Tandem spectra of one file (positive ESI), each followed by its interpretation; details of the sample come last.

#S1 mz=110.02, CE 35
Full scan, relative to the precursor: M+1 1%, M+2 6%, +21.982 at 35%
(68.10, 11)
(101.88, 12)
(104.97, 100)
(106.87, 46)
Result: Reads as inorganic or metal-containing ion. (p = 0.65). RT 0.2 min.

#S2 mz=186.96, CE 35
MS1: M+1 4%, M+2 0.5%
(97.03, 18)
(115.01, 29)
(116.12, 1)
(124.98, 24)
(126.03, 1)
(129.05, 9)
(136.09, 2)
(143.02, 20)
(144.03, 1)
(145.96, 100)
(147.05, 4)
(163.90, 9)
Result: Reads as inorganic or metal-containing ion. This scan alone may not settle the call. (p = 0.78). RT 2.3 min.

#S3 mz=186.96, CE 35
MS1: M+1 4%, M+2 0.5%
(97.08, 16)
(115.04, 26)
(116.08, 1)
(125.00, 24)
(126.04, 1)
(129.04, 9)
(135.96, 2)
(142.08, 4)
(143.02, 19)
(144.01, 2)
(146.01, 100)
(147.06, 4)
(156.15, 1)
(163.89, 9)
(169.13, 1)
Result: Reads as inorganic or metal-containing ion. This scan alone may not settle the call. (p = 0.78). RT 1.6 min.

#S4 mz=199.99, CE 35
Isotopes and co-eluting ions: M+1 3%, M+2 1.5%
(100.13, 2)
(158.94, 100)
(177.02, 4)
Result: Reads as inorganic or metal-containing ion. This scan alone may not settle the call. (p = 0.78). RT 0.1 min.

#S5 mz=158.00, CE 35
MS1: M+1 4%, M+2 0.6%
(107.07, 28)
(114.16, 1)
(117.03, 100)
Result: Reads as inorganic or metal-containing ion. This scan alone may not settle the call. (p = 0.78). RT 1.9 min.

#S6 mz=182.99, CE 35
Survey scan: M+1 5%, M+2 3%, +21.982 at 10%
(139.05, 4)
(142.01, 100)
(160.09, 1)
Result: Reads as inorganic or metal-containing ion. This scan alone may not settle the call. (p = 0.78). RT 0.8 min.

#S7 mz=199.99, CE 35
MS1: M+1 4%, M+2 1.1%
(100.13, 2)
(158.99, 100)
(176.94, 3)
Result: Reads as inorganic or metal-containing ion. This scan alone may not settle the call. (p = 0.78). RT 2.3 min.

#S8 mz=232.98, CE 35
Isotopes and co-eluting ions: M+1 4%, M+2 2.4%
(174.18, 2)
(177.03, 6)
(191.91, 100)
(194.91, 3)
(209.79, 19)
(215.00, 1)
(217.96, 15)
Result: Reads as inorganic or metal-containing ion. (p = 0.65). RT 2.3 min.

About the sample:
Listed for the study as a whole: Physcomitrium patens, blank sample
Acquired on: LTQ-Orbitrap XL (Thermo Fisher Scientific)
Sample: organism: Physcomitrium patens; strain: Gransden; treatment: control; tissue: gametophore
Dataset: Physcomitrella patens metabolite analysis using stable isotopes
